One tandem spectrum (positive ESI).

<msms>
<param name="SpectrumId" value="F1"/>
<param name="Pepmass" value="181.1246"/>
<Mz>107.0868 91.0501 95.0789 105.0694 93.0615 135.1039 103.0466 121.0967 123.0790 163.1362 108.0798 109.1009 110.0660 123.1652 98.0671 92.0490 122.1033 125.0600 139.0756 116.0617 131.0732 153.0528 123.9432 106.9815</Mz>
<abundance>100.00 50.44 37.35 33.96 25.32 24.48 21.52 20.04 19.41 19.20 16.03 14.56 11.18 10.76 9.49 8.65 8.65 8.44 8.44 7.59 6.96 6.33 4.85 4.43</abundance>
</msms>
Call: Ion formula probably C11H17O2+. Another ion of the same compound would help confirm this. Some main peaks are unassigned, so the spectrum may be mixed. RT = 945 s

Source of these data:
Species: Bacteria (unidentified marine isolate)
Mass spectrometer: micrOTOF-Q II
Extract: ethyl acetate
Method: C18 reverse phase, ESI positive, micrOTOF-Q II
Medium: A1 liquid medium
Material: bacterial culture extract
Insecticidal activity class: C
Dataset: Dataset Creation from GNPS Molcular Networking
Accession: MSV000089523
